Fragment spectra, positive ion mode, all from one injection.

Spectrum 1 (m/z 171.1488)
55.018	7	C3H3O+
55.054	38	C4H7+
57.034	7	C3H5O+
67.054	9	C5H7+
69.070	22	C5H9+
71.049	10	C4H7O+
72.044	85	C3H6NO+ (loss of C6H13N)
72.081	36	C4H10N+ (loss of C5H9NO)
79.054	15	C6H7+ (loss of C3H12N2O)
81.070	9	C6H9+ (loss of C3H10N2O)
83.049	9	C5H7O+ (loss of C4H12N2)
83.085	34	C6H11+ (loss of C3H8N2O)
84.044	9	C4H6NO+ (loss of C5H13N)
86.096	8	C5H12N+ (loss of C4H7NO)
89.071	80	C3H9N2O+ (loss of C6H10)
93.070	12	C7H9+ (loss of C2H10N2O)
95.085	7	C7H11+ (loss of C2H8N2O)
96.922	14
97.065	16	C6H9O+ (loss of C3H10N2)
98.096	8	C6H12N+ (loss of C3H7NO)
98.984	9
107.085	10	C8H11+ (loss of CH8N2O)
111.044	14
111.080	7	C7H11O+ (loss of C2H8N2)
112.895	53
125.059	11
125.070	6
125.096	10	C8H13O+ (loss of CH6N2)
126.055	7
126.091	6	C7H12NO+ (loss of C2H7N)
153.055	7
153.075	9
153.091	7
156.974	6
157.018	8
171.149	100	C9H19N2O+ precursor
Call: C9H19N2O+; most likely C9H18N2O as [M+H]+. No structure assigned. Confidence 0.84. Elutes at 0.4 min.
Chance of each structure for C9H18N2O [M+H]+: 3-Cyclohexyl-1,1-dimethylurea, CN(C)C(=O)NC1CCCCC1: 26%; [(E)-hex-2-enyl] N,N-dimethylcarbamimidate, CCCC=CCOC(=N)N(C)C: 6%; not listed: 68%

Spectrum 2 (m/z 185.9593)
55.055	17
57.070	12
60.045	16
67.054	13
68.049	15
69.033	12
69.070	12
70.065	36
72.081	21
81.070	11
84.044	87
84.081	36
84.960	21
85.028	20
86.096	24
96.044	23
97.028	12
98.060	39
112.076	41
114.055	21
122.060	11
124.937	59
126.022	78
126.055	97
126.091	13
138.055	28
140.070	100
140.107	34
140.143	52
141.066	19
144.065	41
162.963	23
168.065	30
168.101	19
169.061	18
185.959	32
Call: Formula: undetermined. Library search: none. Elutes at 0.4 min.

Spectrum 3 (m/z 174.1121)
55.935	18
56.050	13	C3H6N+
56.942	16
58.065	23	C3H8N+
60.045	49	C2H6NO+
60.081	30	C3H10N+
69.070	15	C5H9+
70.065	14	C4H8N+
72.081	14	C4H10N+
72.937	26
84.044	17	C4H6NO+ (loss of C4H10O2)
84.081	87	C5H10N+ (loss of C3H6O3)
86.060	14	C4H8NO+ (loss of C4H8O2)
86.096	100	C5H12N+ (loss of C3H4O3)
89.042	27
90.903	20
90.947	15
91.903	13
100.076	15	C5H10NO+ (loss of C3H6O2)
113.963	79
114.055	25	C5H8NO2+ (loss of C3H8O)
114.091	13	C6H12NO+ (loss of C2H4O2)
118.065	18
128.070	28	C6H10NO2+ (loss of C2H6O)
128.107	47	C7H14NO+ (loss of CH2O2)
129.102	31
129.952	14
132.102	15	C6H14NO2+ (loss of C2H2O)
133.007	32
141.958	13
146.060	62
150.942	15
151.018	17
156.065	22
156.101	12	C8H14NO2+ (loss of H2O)
174.112	49	C8H16NO3+ precursor
Call: Tentatively N-acetyl-l-leucine, CC(=O)NC(CC(C)C)C(=O)O or a related isomer (C8H15NO3, [M+H]+). Confidence 0.56. Elutes at 0.5 min.
Chance of each structure for C8H15NO3 [M+H]+: N-acetyl-l-leucine, CC(=O)NC(CC(C)C)C(=O)O: 48%; N-acetyl-d-norleucine, CCCCC(NC(C)=O)C(=O)O: 6%; N-Acetyl-allo-isoleucine, CCC(C)C(NC(C)=O)C(=O)O: 4%; not listed: 42%

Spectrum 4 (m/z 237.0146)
55.054	5
56.050	3
57.070	2
60.045	4
61.011	57	C2H5S+
67.054	4
69.070	5
72.081	4
79.054	3	C6H7+
81.070	5
83.085	2
84.044	2
84.081	3
86.006	16	C3H4NS+
86.096	2
93.070	4
95.049	2
95.085	5
97.065	2
104.053	4
107.085	3
109.101	2
120.081	11
121.101	4
133.031	2
135.116	3
146.060	2
150.058	4
152.016	36	C7H6NOS+ (loss of C3H3NS)
164.016	3
177.011	79	C8H5N2OS+ (loss of C2H4S)
191.027	7	C9H7N2OS+ (loss of CH2S)
193.973	10
196.006	3
219.210	3
237.015	100	C10H9N2OS2+ precursor
Call: Tentatively 2-(4,5-dihydro-1,3-thiazol-2-yl)-1,3-benzothiazol-6-ol, Oc1ccc2nc(C3=NCCS3)sc2c1 (C10H8N2OS2, [M+H]+). Confidence 0.51. Elutes at 0.4 min.
Chance of each structure for C10H8N2OS2 [M+H]+: 2-(4,5-dihydro-1,3-thiazol-2-yl)-1,3-benzothiazol-6-ol, Oc1ccc2nc(C3=NCCS3)sc2c1: 51%; 2-(4,5-dihydro-1,3-thiazol-2-yl)-1,2-benzothiazol-3-one, O=c1c2ccccc2sn1C1=NCCS1: 4%; 2-(4,5-dihydro-1,3-thiazol-2-yl)-1,3-benzothiazol-4-ol, Oc1cccc2sc(C3=NCCS3)nc12: 4%; not listed: 41%

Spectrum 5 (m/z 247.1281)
55.054	10	C4H7+
56.965	3
61.040	3
67.054	3
69.033	2
69.070	7	C5H9+
70.065	6	C4H8N+
72.081	100	C4H10N+
81.033	2
81.070	3
84.044	13	C4H6NO+
84.081	4	C5H10N+
85.028	3
86.096	88	C5H12N+
88.039	4
91.054	3
93.070	2
95.085	2
97.028	2
98.984	5
102.055	4
103.039	2
107.085	2
112.896	2
118.086	9	C5H12NO2+
120.080	6	C8H10N+
127.039	2
130.050	4	C5H8NO3+
132.102	2
148.060	22	C5H10NO4+ (loss of C5H9NO)
183.113	5	C9H15N2O2+ (loss of CH2O2 + H2O)
201.007	3
201.125	3
219.018	3
229.118	4
247.131	19	C10H19N2O5+ precursor
Call: Likely Val-Glu, CC(C)C(N)C(=O)NC(CCC(=O)O)C(=O)O or a close isomer (C10H18N2O5, [M+H]+). Confidence 0.71. Elutes at 0.4 min.
Chance of each structure for C10H18N2O5 [M+H]+: Val-Glu, CC(C)C(N)C(=O)NC(CCC(=O)O)C(=O)O: 71%; not listed: 29%

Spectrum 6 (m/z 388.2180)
56.050	3
70.065	7	C4H8N+
72.081	12	C4H10N+
83.060	18	C4H7N2+
84.044	59	C4H6NO+
84.081	15	C5H10N+
86.096	100	C5H12N+
101.071	8	C4H9N2O+
128.082	9	C5H10N3O+
129.066	14	C5H9N2O2+
129.102	7	C6H13N2O+
130.050	16	C5H8NO3+
131.118	18	C6H15N2O+
132.102	6	C6H14NO2+
133.061	3
144.066	2
147.076	19	C5H11N2O3+
161.092	3
195.077	4
197.128	4	C10H17N2O2+
200.102	4
208.097	4	C11H14NO3+
211.118	4
212.103	4
225.123	6	C11H17N2O3+
239.114	3
240.097	16	C10H14N3O4+
241.082	3
242.149	35	C11H20N3O3+
243.133	3
257.124	10	C10H17N4O4+
258.108	4	C10H16N3O5+
275.135	3
354.167	2
370.207	12	C16H28N5O5+ (loss of H2O)
371.191	6	C16H27N4O6+ (loss of NH3)
Call: Tentatively Leu-Gln-Gln, CC(C)CC(N)C(=O)NC(CCC(N)=O)C(=O)NC(CCC(N)=O)C(=O)O or a related isomer (C16H29N5O6, [M+H]+). Class: Polypeptides. Confidence 0.52. Elutes at 0.5 min.
Chance of each structure for C16H29N5O6 [M+H]+: Leu-Gln-Gln, CC(C)CC(N)C(=O)NC(CCC(N)=O)C(=O)NC(CCC(N)=O)C(=O)O: 18%; not listed: 82%

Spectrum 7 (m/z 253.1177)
55.055	11	C4H7+
57.070	8	C4H9+
60.045	54	C2H6NO+
67.054	12	C5H7+
69.070	9	C5H9+
70.065	4
71.049	4	C4H7O+
72.081	5	C4H10N+
79.054	5	C6H7+
81.070	16	C6H9+
83.085	5	C6H11+
84.081	5	C5H10N+
86.096	4	C5H12N+
91.054	7	C7H7+
93.070	4	C7H9+
95.085	17	C7H11+
97.101	7	C7H13+
105.070	4	C8H9+
107.085	4	C8H11+
109.101	9	C8H13+
119.049	8	C8H7O+
120.081	100	C8H10N+
121.101	5	C9H13+
123.044	7	C7H7O2+
133.101	4	C10H13+
136.076	35	C8H10NO+
154.941	4
165.054	17	C9H9O3+ (loss of C3H8N2O)
166.086	63	C9H12NO2+ (loss of C3H5NO2)
172.952	5
182.081	43	C9H12NO3+ (loss of C3H5NO)
207.113	21	C11H15N2O2+ (loss of CH2O2)
217.195	5
235.108	6	C12H15N2O3+ (loss of H2O)
235.205	4
253.118	34	C12H17N2O4+ precursor
Call: Likely Ser-phe, NC(CO)C(=O)NC(Cc1ccccc1)C(=O)O or a close isomer (C12H16N2O4, [M+H]+). Class: Carboxylic acids and derivatives. Confidence 0.78. Elutes at 0.4 min.
Chance of each structure for C12H16N2O4 [M+H]+: Ser-phe, NC(CO)C(=O)NC(Cc1ccccc1)C(=O)O: 78%; not listed: 22%

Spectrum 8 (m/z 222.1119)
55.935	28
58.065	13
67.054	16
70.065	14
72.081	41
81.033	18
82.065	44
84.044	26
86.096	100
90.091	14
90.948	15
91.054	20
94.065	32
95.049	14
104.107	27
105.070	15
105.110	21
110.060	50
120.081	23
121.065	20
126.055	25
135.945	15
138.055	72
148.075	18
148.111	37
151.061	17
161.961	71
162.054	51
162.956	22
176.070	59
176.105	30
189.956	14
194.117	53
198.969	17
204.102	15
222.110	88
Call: Precursor loses CO to 194.117, CH2O2 to 176.105, C2H6O to 176.070, C2H2O3 to 148.111. Fragments with one fitting formula: 151.061 C6H7N4O+, 148.111 C10H14N+, 138.055 C7H8NO2+, 126.055 C6H8NO2+, 121.065 C8H9O+, 120.081 C8H10N+, 110.060 C6H8NO+, 105.070 C8H9+, 95.049 C6H7O+, 94.065 C6H8N+, 91.054 C7H7+, 90.091 C4H12NO+, 86.096 C5H12N+, 84.044 C4H6NO+, 82.065 C5H8N+, 81.033 C5H5O+, 72.081 C4H10N+, 70.065 C4H8N+, 67.054 C5H7+, 58.065 C3H8N+. Possible markers: 120.081 (phenylalanine immonium), 91.054 (benzyl or tropylium), 86.096 (leucine or isoleucine immonium). Formula: undetermined. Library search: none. Elutes at 0.4 min.

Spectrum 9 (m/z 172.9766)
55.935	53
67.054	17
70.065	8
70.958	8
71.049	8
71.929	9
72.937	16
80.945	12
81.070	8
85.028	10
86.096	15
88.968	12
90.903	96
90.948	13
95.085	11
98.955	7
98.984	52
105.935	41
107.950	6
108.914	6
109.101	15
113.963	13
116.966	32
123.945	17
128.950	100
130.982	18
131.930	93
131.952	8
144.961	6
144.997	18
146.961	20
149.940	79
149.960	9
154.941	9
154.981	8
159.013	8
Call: Likely inorganic or metal-containing ion. Confidence 0.80. Elutes at 0.5 min.

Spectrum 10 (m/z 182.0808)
80.945	8
83.049	2
91.054	23	C7H7+ benzyl/tropylium
95.049	9	C6H7O+ (loss of C3H5NO2)
98.955	3
111.044	4	C6H7O2+ (loss of C3H5NO)
116.966	10
119.049	35	C8H7O+ (loss of CH5NO2)
123.044	44	C7H7O2+ (loss of C2H5NO)
130.982	12
136.075	100	C8H10NO+ tyrosine immonium
141.002	3
144.997	6
147.044	16	C9H7O2+ (loss of H2O + NH3)
154.086	3
156.997	4
159.013	43
165.054	38	C9H9O3+ (loss of NH3)
182.080	8	C9H12NO3+ precursor
Call: [M+H]+ of C9H11NO3, probably Tyrosine, NC(Cc1ccc(O)cc1)C(=O)O. Confidence 0.87. Elutes at 0.5 min.
Chance of each structure for C9H11NO3 [M+H]+: Tyrosine, NC(Cc1ccc(O)cc1)C(=O)O: 87%; not listed: 13%

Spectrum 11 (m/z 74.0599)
56.050	76	C3H6N+ (loss of H2O)
57.034	27	C3H5O+ (loss of NH3)
57.070	2
74.060	100	C3H8NO+ precursor
Call: C3H8NO+; most likely C3H7NO as [M+H]+. No structure assigned. Confidence 0.92. Elutes at 0.5 min.
Chance of each structure for C3H7NO [M+H]+: Aminoacetone, CC(=O)CN: 32%; not listed: 68%

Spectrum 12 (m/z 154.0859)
67.054	4
68.049	4	C4H6N+ (loss of C4H6O2)
70.065	3
80.049	10	C5H6N+ (loss of C3H6O2)
80.945	6
81.034	3
81.070	3
82.065	4
83.049	2
84.044	4
84.081	6	C5H10N+ (loss of C3H2O2)
87.044	3
91.054	2
94.065	11	C6H8N+ (loss of C2H4O2)
96.081	4
98.060	4
98.955	3
108.044	11	C6H6NO+ (loss of C2H6O)
108.056	2
108.081	26	C7H10N+ (loss of CH2O2)
109.028	4	C6H5O2+ (loss of C2H7N)
110.060	7	C6H8NO+ (loss of C2H4O)
112.040	3
112.075	14	C6H10NO+ (loss of C2H2O)
112.971	9
116.966	23
126.055	12	C6H8NO2+ (loss of C2H4)
126.065	3
126.091	24	C7H12NO+ (loss of CO)
130.982	100
136.039	4
136.075	30	C8H10NO+ (loss of H2O)
154.086	57	C8H12NO2+ precursor
Call: Ion formula C8H12NO2+; adduct and structure open. Confidence 0.99. Elutes at 0.6 min.
Chance of each structure for C8H13NO3 [M+H-H2O]+: 4-oxo-4-pyrrolidin-2-ylbutanoic acid, O=C(O)CCC(=O)C1CCCN1: 10%; not listed: 90%

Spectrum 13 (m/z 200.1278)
55.054	7	C4H7+
57.070	6	C4H9+
67.054	8	C5H7+
69.070	12	C5H9+
70.065	20	C4H8N+
71.049	6	C4H7O+
71.085	6	C5H11+
72.081	12	C4H10N+
81.069	6	C6H9+
84.044	26	C4H6NO+
84.081	23	C5H10N+
86.060	7	C4H8NO+
86.096	25	C5H12N+
88.039	6	C3H6NO2+
95.049	6	C6H7O+
98.060	12	C5H8NO+
98.096	12	C6H12N+
100.075	6	C5H10NO+
105.070	6	C8H9+ (loss of C2H9NO3)
112.076	8	C6H10NO+ (loss of C4H8O2)
113.059	7	C6H9O2+ (loss of C4H9NO)
126.091	15	C7H12NO+ (loss of C3H6O2)
130.049	6	C5H8NO3+ (loss of C5H10)
140.070	8	C7H10NO2+ (loss of C3H8O)
144.997	6
145.997	10
154.086	16	C8H12NO2+ (loss of C2H6O)
154.122	12	C9H16NO+ (loss of CH2O2)
154.159	28
155.081	11
172.075	7
172.096	6	C8H14NO3+ (loss of C2H4)
181.979	6
182.081	8
182.117	20	C10H16NO2+ (loss of H2O)
200.127	100	C10H18NO3+ precursor
Call: Ion formula C10H18NO3+; adduct and structure open. Confidence 0.99. Elutes at 0.4 min.

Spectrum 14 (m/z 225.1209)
55.054	14	C4H7+
57.070	11	C4H9+
67.054	26	C5H7+
69.070	19	C5H9+
70.065	10	C4H8N+
71.049	12	C4H7O+
79.054	10	C6H7+
81.033	12	C5H5O+
81.070	29	C6H9+
83.085	12	C6H11+
84.044	28	C4H6NO+
84.081	12	C5H10N+
86.096	22	C5H12N+
91.054	15	C7H7+
93.070	12	C7H9+
95.049	11	C6H7O+
95.085	26	C7H11+
96.922	10
98.919	10
98.984	16
105.070	11	C8H9+
109.101	11	C8H13+
112.037	10	C3H7NNaO2+
119.085	9	C9H11+
123.080	8	C8H11O+
127.039	32	C6H7O3+ (loss of C3H11N2Na)
151.061	32
164.930	12
180.937	13
185.901	9
194.953	17
197.128	15
206.953	28
207.065	13
210.947	14
225.122	100	C9H18N2NaO3+ precursor
Call: C9H18N2NaO3+; most likely C9H18N2O3 as [M+Na]+. No structure assigned. This scan alone may not settle the call. Confidence 0.76. Elutes at 0.4 min.

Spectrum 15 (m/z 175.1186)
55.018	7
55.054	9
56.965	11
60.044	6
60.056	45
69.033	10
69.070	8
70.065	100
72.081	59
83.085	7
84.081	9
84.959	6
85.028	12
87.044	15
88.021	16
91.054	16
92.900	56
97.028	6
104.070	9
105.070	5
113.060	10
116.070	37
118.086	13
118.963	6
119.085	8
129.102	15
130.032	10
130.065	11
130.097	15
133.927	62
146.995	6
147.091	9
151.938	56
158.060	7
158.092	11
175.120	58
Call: Precursor loses NH3 to 158.092, CH3NO to 130.097. Fragments with one fitting formula: 130.097 C5H12N3O+, 129.102 C6H13N2O+, 118.086 C5H12NO2+, 116.070 C5H10NO2+, 104.070 C4H10NO2+, 84.081 C5H10N+, 83.085 C6H11+, 72.081 C4H10N+, 70.065 C4H8N+, 69.070 C5H9+, 60.044 C2H6NO+. Possible markers: 70.065 (proline immonium). Formula: undetermined. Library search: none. Elutes at 0.5 min.

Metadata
Sample origin: Mus musculus
Mass spectrometer: Q Exactive
Run details: material: stomach tissue; stomach position: right; method: C8 reverse phase, positive ESI, Q Exactive Plus, ddMS2; health: uninfected; time: 89 days
Project: Mice GIMap Stomach Positive
Accession: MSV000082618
